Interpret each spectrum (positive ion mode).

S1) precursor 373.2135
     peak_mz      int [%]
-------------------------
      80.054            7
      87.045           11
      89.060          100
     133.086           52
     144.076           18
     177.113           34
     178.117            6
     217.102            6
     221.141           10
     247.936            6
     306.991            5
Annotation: Probably not a sample metabolite as such: magnesium adduct ion, MgC17H35NO4S+. Confidence 0.54. Elutes at 3.8 min.

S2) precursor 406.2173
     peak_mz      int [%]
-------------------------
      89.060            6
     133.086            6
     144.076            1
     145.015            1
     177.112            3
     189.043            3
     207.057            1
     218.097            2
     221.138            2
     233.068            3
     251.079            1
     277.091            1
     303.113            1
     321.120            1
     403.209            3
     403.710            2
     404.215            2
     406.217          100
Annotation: Not annotated. Elutes at 3.8 min.

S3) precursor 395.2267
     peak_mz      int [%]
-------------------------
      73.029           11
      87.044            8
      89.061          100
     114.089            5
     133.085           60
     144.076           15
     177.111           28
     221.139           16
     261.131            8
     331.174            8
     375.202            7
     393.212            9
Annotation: Probably not a sample metabolite as such: magnesium adduct ion, MgC18H33N3O5+. Confidence 0.52. Elutes at 3.8 min.

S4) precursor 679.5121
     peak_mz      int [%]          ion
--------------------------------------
     114.092            4   C6H12NO+
     209.165            7 C12H21N2O+
     228.159            5 C12H22NO3+
     322.250            8 C20H34O3+•
     323.252            2
     339.276            3
     341.244            5  C19H29N6+
     435.334            7
     436.333            3
     452.360            3 C24H46N5O3+
     454.330            3 C26H46O6+•
     548.419            8
     549.422            3
     566.429            4
     661.501           31 C36H65N6O5+
     662.504           13
     663.510            3
     679.512          100 C36H67N6O6+ (precursor)
Annotation: [M+H]+ of C36H66N6O6; best candidate, uncertain: O=C1CCCCCNC(=O)CCCCCNC(=O)CCCCCNC(=O)CCCCCNC(=O)CCCCCNC(=O)CCCCCN1. Confidence 0.59. Elutes at 3.9 min.
Structure candidates for C36H66N6O6 [M+H]+, most likely first: O=C1CCCCCNC(=O)CCCCCNC(=O)CCCCCNC(=O)CCCCCNC(=O)CCCCCNC(=O)CCCCCN1, p=0.59 | not listed, p=0.41

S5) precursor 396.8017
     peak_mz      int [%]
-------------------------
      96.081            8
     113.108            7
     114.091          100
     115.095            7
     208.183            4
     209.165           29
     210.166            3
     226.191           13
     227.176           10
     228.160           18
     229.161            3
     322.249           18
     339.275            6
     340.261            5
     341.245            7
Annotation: Unknown. Elutes at 4.0 min.

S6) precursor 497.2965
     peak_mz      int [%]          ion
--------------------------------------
      89.060            3
     125.098            4
     171.100            4   C9H15O3+
     197.118            4  C11H17O3+
     215.127          100  C11H19O4+
     216.130           14
     259.156           13
     260.159            4
     303.183            8
Annotation: Ion formula probably C23H45O11+. Another ion of the same compound would help confirm this. Confidence 0.68. Elutes at 4.4 min.

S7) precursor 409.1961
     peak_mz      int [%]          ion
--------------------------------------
     146.981           18 C2H5NaO4P+
     185.115          100 C8H18NaO3+
     186.118            9
     191.008           14 C4H9NaO5P+
     247.070           20 C8H17NaO5P+
     265.081           85 C8H19NaO6P+
     266.085            8
     291.096            4
     321.143           10 C12H27NaO6P+
     409.196           89 C16H35NaO8P+ (precursor)
Annotation: [M+Na]+ of C16H35O8P; best candidate, uncertain: bis[2-(2-butoxyethoxy)ethyl] hydrogen phosphate, CCCCOCCOCCOP(=O)(O)OCCOCCOCCCC. Likely class: Organic phosphoric acids and derivatives. Confidence 0.69. Elutes at 4.5 min.
Structure candidates for C16H35O8P [M+Na]+, most likely first: bis[2-(2-butoxyethoxy)ethyl] hydrogen phosphate, CCCCOCCOCCOP(=O)(O)OCCOCCOCCCC, p=0.69 | not listed, p=0.31

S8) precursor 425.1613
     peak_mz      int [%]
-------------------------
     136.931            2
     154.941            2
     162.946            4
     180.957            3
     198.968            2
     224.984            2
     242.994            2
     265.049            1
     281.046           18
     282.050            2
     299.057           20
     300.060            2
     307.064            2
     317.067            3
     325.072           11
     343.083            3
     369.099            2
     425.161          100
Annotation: Likely metal adduct ion. Confidence 0.51. Elutes at 4.5 min.

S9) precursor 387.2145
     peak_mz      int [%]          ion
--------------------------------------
      89.060          100    C4H9O2+
      90.064            5
      98.984           17     H4O4P+
     101.096           18 C6H13O+ (*CCOCCCC)
     125.000           16   C2H6O4P+
     145.122           36 C8H17O2+ (*CCOCCOCCCC)
     169.025            4
     187.036           15  C4H12O6P+
     243.099           15 C8H20O6P+ (*OP(=O)(O)OCCOCCOCCCC)
Annotation: Likely bis[2-(2-butoxyethoxy)ethyl] hydrogen phosphate, CCCCOCCOCCOP(=O)(O)OCCOCCOCCCC (C16H35O8P, [M+H]+). Likely class: Organic phosphoric acids and derivatives. Confidence 0.70. Elutes at 4.5 min.
Structure candidates for C16H35O8P [M+H]+, most likely first: bis[2-(2-butoxyethoxy)ethyl] hydrogen phosphate, CCCCOCCOCCOP(=O)(O)OCCOCCOCCCC, p=0.70 | not listed, p=0.30

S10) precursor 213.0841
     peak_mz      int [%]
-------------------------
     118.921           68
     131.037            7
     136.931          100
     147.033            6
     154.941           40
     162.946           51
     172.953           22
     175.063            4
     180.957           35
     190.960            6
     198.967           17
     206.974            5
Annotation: Likely inorganic or metal-containing ion. Confidence 0.80. Elutes at 4.5 min.

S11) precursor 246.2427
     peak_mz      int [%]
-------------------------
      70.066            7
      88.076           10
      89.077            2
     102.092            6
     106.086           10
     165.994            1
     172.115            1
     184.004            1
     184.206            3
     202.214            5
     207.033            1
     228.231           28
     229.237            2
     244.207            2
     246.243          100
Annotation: Ion formula C14H32NO2+; adduct and structure open. A better scan would help confirm this. Elutes at 4.6 min.

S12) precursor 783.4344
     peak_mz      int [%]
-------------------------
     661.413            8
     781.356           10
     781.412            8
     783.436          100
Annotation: Ion formula C35H68NaO17+; adduct and structure open. Another ion of the same compound would help confirm this. Elutes at 4.7 min.

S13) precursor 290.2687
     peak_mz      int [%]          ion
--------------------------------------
      88.077           24
     118.086            7  C5H12NO2+
     122.080            3
     228.233            4
     242.247          100  C15H32NO+
     243.251           22
     272.259           11 C16H34NO2+
     288.290            4
     290.269           42 C16H36NO3+ (precursor)
Annotation: C16H36NO3+; most likely C16H35NO3 as [M+H]+. No structure assigned. Likely class: Organonitrogen compounds. Confidence 0.81. Elutes at 5.4 min.
Structure candidates for C16H35NO3 [M+H]+, most likely first: N,N-bis(2-hydroxyethyl)dodecan-1-amine oxide, CCCCCCCCCCCC[N+]([O-])(CCO)CCO, p=0.46 | not listed, p=0.54

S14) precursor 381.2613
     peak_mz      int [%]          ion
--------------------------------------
     171.062           42 C6H12NaO4+
     172.064            2
     173.078           10 C6H14NaO4+
     381.261          100 C20H38NaO5+ (precursor)
Annotation: Ion formula probably C20H38NaO5+. Confidence 0.67. Elutes at 5.9 min.

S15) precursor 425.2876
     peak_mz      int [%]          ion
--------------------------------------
     171.062            8 C6H12NaO4+
     173.079            6 C6H14NaO4+
     215.089           62 C8H16NaO5+
     216.092            7
     217.104            9 C8H18NaO5+
     425.288          100 C22H42NaO6+ (precursor)
Annotation: C22H42NaO6+; most likely C22H42O6 as [M+Na]+. No structure assigned. Confidence 0.76. Elutes at 5.9 min.

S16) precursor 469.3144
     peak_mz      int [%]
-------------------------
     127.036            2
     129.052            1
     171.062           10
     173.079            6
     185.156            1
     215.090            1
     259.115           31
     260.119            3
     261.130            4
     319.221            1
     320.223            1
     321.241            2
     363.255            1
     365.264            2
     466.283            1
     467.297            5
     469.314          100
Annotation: Formula candidates: C24H46NaO7+ (score 0.09, explains 58%). Elutes at 5.9 min.

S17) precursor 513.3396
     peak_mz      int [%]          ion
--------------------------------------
     171.064            4
     173.078            2 C6H14NaO4+
     215.088           12 C8H16NaO5+
     216.092            2
     217.105            4 C8H18NaO5+
     259.116            3
     287.065            2
     303.143           27  C14H23O7+
     304.147            5
     305.157            4 C12H26NaO7+
     311.125            1
     321.245            1
     349.021            1
     365.268            1
     409.295            2  C24H41O5+
     511.152            1
     511.322            4
     513.340          100 C26H50NaO8+ (precursor)
Annotation: C26H50NaO8+; most likely C26H50O8 as [M+Na]+. No structure assigned. Confidence 0.76. Elutes at 6.0 min.

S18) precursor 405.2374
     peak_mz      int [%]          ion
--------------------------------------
     145.003            4
     171.100           74 C7H16NaO3+
     172.107            3
     217.059          100 C7H15NaO4P+
     218.064            8
     235.071            4
     275.103           23
     293.111           11
     347.198            6
     405.235           15 C18H39NaO6P+ (precursor)
Annotation: C18H39NaO6P+; most likely C18H39O6P as [M+Na]+. No structure assigned. Confidence 0.78. Elutes at 6.1 min.

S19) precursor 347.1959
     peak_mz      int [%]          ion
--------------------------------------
      82.944            3
     104.971           26   H3NaO3P+
     153.089           10 C7H14NaO2+
     171.099           67
     172.104            6
     235.070          100 C7H17NaO5P+
     236.074            9
     237.075            3
     347.198            6 C15H33NaO5P+ (precursor)
Annotation: Ion formula probably C15H33NaO5P+. Confidence 0.82. Elutes at 6.3 min.

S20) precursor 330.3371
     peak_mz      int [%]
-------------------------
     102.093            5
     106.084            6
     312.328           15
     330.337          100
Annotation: Ion formula C20H44NO2+; adduct and structure open. Elutes at 6.5 min.

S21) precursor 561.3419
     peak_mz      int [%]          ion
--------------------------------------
     133.087            5
     245.227            5
     307.263           15  C20H35O2+
     308.264            4
     558.334            5
     558.836            4
     561.342          100 C32H49O8+ (precursor)
Annotation: Ion formula probably C32H49O8+. A better scan would help confirm this. Confidence 0.69. Elutes at 6.5 min.

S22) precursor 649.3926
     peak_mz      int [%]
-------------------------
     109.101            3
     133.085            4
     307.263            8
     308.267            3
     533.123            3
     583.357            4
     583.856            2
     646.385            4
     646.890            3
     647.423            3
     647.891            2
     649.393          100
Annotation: Ion formula probably C34H58NaO10+. A better scan would help confirm this. Elutes at 6.5 min.

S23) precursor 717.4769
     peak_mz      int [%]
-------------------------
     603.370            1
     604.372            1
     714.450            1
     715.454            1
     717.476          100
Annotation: Ion formula probably C44H66N2O4P+. A better scan would help confirm this. Elutes at 6.8 min.

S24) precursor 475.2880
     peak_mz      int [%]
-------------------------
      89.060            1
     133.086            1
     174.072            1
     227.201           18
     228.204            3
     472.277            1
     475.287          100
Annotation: Formula candidates: C28H43O4S+ (score 0.16, explains 63%). Elutes at 6.9 min.

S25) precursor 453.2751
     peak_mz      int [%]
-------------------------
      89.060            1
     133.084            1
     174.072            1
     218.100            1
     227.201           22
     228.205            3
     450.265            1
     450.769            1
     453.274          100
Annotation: Ion formula probably C27H37N2O4+. A better scan would help confirm this. Elutes at 6.9 min.

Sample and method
Source given for the study: Marine Sediment
Instrument: impact
Extract: 50% methanol
Method: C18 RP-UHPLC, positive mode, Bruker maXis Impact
Material: marine reef sediment
Dataset: SEED Sediment Samples Dec 2018
Accession: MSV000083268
